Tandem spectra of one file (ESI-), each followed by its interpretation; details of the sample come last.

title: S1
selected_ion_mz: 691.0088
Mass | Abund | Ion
593.022 | 100 | 
384.979 | 60 | 
573.150 | 23 | 
111.018 | 19 | 
653.147 | 19 | 
158.925 | 14 | 
287.005 | 14 | 
305.011 | 14 | 
653.125 | 14 | 
306.075 | 9 | 
348.085 | 9 | 
396.114 | 9 | 
480.996 | 9 | 
578.971 | 9 | 
594.025 | 9 | 
672.999 | 9 | 
78.960 | 5 | O3P-
96.970 | 5 | H2O4P-
175.021 | 5 | 
194.935 | 5 | C2HN2O5P2-
194.949 | 5 | 
243.999 | 5 | 
Assignment: Likely formula C15H20N2O18P2 ([M+CF3COO]-, ion C17H20F3N2O20P2-). Another ion of the same compound would help confirm this. Estimated probability 0.80. RT = 8.1 min

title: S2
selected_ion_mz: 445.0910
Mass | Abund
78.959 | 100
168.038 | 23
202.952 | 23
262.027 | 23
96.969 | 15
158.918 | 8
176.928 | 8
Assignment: Likely inorganic or metal-containing ion. Estimated probability 0.80. RT = 8.3 min

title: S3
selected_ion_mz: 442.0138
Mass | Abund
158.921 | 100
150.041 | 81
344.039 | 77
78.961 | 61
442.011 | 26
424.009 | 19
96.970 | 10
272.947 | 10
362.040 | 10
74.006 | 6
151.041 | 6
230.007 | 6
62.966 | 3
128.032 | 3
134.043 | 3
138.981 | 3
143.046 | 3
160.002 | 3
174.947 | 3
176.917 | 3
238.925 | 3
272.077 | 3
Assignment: Likely Guanosine diphosphate, Nc1nc(=O)c2ncn(C3OC(COP(=O)(O)OP(=O)(O)O)C(O)C3O)c2[nH]1 (C10H15N5O11P2, [M-H]-). RT = 8.1 min

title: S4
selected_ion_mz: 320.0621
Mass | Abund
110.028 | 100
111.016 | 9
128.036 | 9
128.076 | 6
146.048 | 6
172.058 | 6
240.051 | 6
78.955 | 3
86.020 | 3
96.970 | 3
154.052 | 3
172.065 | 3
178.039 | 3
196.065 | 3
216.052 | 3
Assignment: Ion formula C11H14NO10-; adduct and structure open. Another ion of the same compound would help confirm this. Some main peaks are unassigned, so the spectrum may be mixed. RT = 8.1 min

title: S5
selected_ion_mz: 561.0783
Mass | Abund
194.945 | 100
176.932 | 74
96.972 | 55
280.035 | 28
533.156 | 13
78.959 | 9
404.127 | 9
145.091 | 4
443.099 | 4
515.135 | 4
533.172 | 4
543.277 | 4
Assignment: Likely inorganic or metal-containing ion. Estimated probability 0.80. RT = 8.2 min

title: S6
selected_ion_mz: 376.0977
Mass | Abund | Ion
145.061 | 100 | C5H9N2O3-
115.003 | 71 | C4H3O4-
78.964 | 42 | 
96.011 | 28 | 
109.038 | 28 | 
127.049 | 28 | 
242.080 | 28 | 
71.013 | 14 | C3H3O2-
96.966 | 14 | 
101.070 | 14 | 
128.028 | 14 | 
132.037 | 14 | 
141.070 | 14 | C11H9-
143.044 | 14 | 
145.999 | 14 | 
167.040 | 14 | 
168.033 | 14 | 
201.944 | 14 | 
227.055 | 14 | C10H11O6-
243.063 | 14 | C9H11N2O6-
358.081 | 14 | 
Assignment: Likely formula C13H19N3O10 ([M-H]-, ion C13H18N3O10-). Likely class: Carboxylic acids and derivatives. This scan alone may not settle the call. Estimated probability 0.91. RT = 8.2 min.
Possible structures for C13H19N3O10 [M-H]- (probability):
  Glu-Asp-Asp, NC(CCC(=O)O)C(=O)NC(CC(=O)O)C(=O)NC(CC(=O)O)C(=O)O: 17%
  NC(CCC(=O)NC(CC(=O)O)C(=O)NC(CC(=O)O)C(=O)O)C(=O)O (in silico): 14%
  something else: 69%

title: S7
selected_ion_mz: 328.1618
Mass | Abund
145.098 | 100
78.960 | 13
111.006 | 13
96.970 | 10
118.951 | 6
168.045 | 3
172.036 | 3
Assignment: No confident formula. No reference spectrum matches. RT = 8.3 min

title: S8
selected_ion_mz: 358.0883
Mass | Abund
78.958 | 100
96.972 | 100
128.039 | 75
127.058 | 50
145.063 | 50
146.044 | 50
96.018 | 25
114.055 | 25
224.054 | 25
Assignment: Ion formula C13H16N3O9-; adduct and structure open. Another ion of the same compound would help confirm this. Some main peaks are unassigned, so the spectrum may be mixed. RT = 8.1 min

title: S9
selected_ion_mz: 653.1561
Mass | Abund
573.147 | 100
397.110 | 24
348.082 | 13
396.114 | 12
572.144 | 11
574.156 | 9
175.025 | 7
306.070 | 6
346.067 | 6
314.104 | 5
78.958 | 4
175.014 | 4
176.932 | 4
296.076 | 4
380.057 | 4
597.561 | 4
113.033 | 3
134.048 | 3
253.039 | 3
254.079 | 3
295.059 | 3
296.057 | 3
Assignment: Formula candidates: C26H29N4O16- (90% of fragment height). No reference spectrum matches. RT = 8.1 min

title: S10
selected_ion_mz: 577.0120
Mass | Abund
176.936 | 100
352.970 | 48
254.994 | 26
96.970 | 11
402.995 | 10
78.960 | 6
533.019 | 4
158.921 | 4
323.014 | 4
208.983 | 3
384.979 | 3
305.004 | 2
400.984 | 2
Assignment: Likely formula C15H20N2O18P2 ([M-H]-, ion C15H19N2O18P2-). Some main peaks are unassigned, so the spectrum may be mixed. RT = 8.1 min

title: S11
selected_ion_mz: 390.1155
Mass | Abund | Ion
128.037 | 100 | 
274.111 | 32 | 
127.050 | 15 | C5H7N2O2-
176.936 | 14 | 
145.065 | 14 | C10H9O-
96.974 | 12 | 
238.088 | 11 | 
176.947 | 11 | 
194.945 | 11 | 
132.037 | 9 | 
194.095 | 9 | 
199.075 | 9 | C13H11O2-
243.068 | 9 | 
71.015 | 6 | C3H3O2-
78.960 | 6 | 
109.041 | 6 | C5H5N2O-
115.003 | 6 | C4H3O4-
146.048 | 6 | 
195.085 | 6 | 
239.071 | 6 | 
257.096 | 6 | 
275.091 | 6 | 
Assignment: [M-H]- of C14H21N3O10; a weak lead is Glu-Glu-Asp, NC(CCC(=O)O)C(=O)NC(CCC(=O)O)C(=O)NC(CC(=O)O)C(=O)O or something close to it. Estimated probability 0.51. RT = 8.1 min.
Possible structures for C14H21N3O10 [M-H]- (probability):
  Glu-Glu-Asp, NC(CCC(=O)O)C(=O)NC(CCC(=O)O)C(=O)NC(CC(=O)O)C(=O)O: 12%
  something else: 88%

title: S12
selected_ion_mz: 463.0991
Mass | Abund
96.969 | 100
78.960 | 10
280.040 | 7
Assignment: No confident formula. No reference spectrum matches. RT = 8.3 min

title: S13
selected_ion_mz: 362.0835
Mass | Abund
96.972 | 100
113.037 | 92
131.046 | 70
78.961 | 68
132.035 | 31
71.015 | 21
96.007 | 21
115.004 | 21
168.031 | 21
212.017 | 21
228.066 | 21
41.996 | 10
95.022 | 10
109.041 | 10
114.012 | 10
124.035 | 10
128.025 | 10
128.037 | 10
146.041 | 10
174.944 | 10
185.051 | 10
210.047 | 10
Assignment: Ion formula C12H16N3O10-; adduct and structure open. This scan alone may not settle the call. Some main peaks are unassigned, so the spectrum may be mixed. RT = 8.1 min

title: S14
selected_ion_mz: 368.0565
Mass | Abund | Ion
78.958 | 100 | 
96.969 | 75 | 
114.057 | 75 | C5H8NO2-
128.036 | 75 | C5H6NO3-
171.075 | 75 | C7H11N2O3-
74.002 | 50 | 
86.024 | 50 | C3H4NO2-
134.048 | 50 | 
73.999 | 25 | 
127.080 | 25 | 
138.983 | 25 | 
151.984 | 25 | 
169.056 | 25 | 
192.031 | 25 | 
249.054 | 25 | C8H13N2O5S-
Assignment: Ion formula C11H18N3O7S2-; adduct and structure open. This scan alone may not settle the call. Estimated probability 0.92. RT = 8.2 min

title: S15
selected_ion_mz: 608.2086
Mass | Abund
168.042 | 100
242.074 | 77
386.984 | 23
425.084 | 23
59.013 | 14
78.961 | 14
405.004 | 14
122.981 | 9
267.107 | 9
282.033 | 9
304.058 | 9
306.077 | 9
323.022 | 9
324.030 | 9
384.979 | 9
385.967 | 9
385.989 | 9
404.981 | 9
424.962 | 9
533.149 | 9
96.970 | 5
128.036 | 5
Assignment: Fragments with one fitting formula: 59.013 C2H3O2-. Formula candidates: C27H34N3O13- (84% of fragment height). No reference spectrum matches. RT = 8.2 min

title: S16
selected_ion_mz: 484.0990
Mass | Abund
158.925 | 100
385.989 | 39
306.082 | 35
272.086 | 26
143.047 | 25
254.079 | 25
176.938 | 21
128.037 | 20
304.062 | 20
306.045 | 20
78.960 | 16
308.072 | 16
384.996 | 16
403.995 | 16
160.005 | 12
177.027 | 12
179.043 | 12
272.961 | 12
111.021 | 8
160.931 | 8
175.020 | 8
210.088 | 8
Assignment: Likely inorganic or metal-containing ion. This scan alone may not settle the call. Estimated probability 0.78. The spectrum may be mixed. RT = 8.2 min

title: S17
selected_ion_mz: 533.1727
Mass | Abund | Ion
533.172 | 100 | precursor
145.098 | 33 | C6H13N2O2-
239.062 | 15 | 
257.083 | 15 | 
404.116 | 15 | 
128.026 | 10 | 
146.044 | 10 | C5H8NO4-
323.027 | 10 | 
368.116 | 10 | 
386.108 | 10 | C16H20NO10-
404.133 | 10 | 
78.960 | 5 | 
402.984 | 5 | 
404.147 | 5 | 
515.145 | 5 | 
Assignment: Ion formula probably C20H29N4O13-. Another ion of the same compound would help confirm this. Estimated probability 0.50. RT = 8.2 min

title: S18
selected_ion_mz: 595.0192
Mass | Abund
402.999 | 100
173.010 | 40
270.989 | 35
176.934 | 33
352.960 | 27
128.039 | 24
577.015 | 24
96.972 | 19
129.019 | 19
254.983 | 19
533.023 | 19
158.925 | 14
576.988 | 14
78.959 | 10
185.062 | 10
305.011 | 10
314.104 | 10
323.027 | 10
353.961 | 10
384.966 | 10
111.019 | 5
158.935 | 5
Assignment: Ion formula probably C15H21N2O19P2-. Another ion of the same compound would help confirm this. RT = 8.1 min

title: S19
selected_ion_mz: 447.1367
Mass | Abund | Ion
128.034 | 100 | C5H6NO3-
323.030 | 75 | 
326.039 | 75 | 
78.961 | 50 | 
96.965 | 50 | 
236.067 | 50 | C8H15NO5P-
283.056 | 50 | 
328.057 | 50 | C13H15NO7P-
332.113 | 50 | 
350.104 | 50 | 
429.117 | 50 | 
447.134 | 50 | precursor
115.003 | 25 | C4H3O4-
143.047 | 25 | C3H12O4P-
154.014 | 25 | C6H4NO4-
168.992 | 25 | 
184.062 | 25 | C8H10NO4-
185.051 | 25 | 
197.056 | 25 | 
198.915 | 25 | 
210.997 | 25 | 
221.056 | 25 | 
Assignment: Likely formula C12H25N2O10P ([M+CH3COO]-, ion C14H28N2O12P-). Another ion of the same compound would help confirm this. Estimated probability 0.71. RT = 8.1 min

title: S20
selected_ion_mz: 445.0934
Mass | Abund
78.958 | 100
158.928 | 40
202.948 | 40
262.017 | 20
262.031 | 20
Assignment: Likely inorganic or metal-containing ion. Estimated probability 0.65. RT = 8.3 min

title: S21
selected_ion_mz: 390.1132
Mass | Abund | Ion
128.034 | 100 | C5H6NO3-
78.961 | 52 | 
127.055 | 52 | C10H7-
274.102 | 52 | C10H16N3O6-
71.015 | 34 | C3H3O2-
96.976 | 34 | 
132.033 | 34 | 
146.044 | 34 | C5H8NO4-
146.051 | 34 | 
194.087 | 34 | 
238.081 | 34 | C10H12N3O4-
243.054 | 34 | 
243.070 | 34 | 
114.995 | 17 | 
115.004 | 17 | C4H3O4-
145.056 | 17 | 
176.923 | 17 | 
176.934 | 17 | 
195.081 | 17 | 
199.065 | 17 | 
222.125 | 17 | C11H16N3O2-
239.060 | 17 | 
Assignment: Likely formula C14H21N3O10 ([M-H]-, ion C14H20N3O10-). Estimated probability 0.87. RT = 8.2 min.
Possible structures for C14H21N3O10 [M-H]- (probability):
  Glu-Glu-Asp, NC(CCC(=O)O)C(=O)NC(CCC(=O)O)C(=O)NC(CC(=O)O)C(=O)O: 20%
  something else: 80%

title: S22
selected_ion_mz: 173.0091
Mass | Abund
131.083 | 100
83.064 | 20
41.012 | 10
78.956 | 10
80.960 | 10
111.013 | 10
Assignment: Ion formula C6H5O6-; adduct and structure open. Another ion of the same compound would help confirm this. Some main peaks are unassigned, so the spectrum may be mixed. RT = 8.2 min

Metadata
Source: Homo sapiens
Instrument: ABI Sciex 6600 TripleTOF
Study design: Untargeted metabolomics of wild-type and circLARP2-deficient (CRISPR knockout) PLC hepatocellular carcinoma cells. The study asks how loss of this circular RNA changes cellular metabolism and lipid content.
This injection: genotype: circLARP2 knockout; material: Cultured cells; strain: PLC/PRF/5 (PLC) hepatocellular carcinoma cell line; chromatography: HILIC; ACQUITY UPLC BEH Amide (100 x 2.1mm,1.7um)
Dataset: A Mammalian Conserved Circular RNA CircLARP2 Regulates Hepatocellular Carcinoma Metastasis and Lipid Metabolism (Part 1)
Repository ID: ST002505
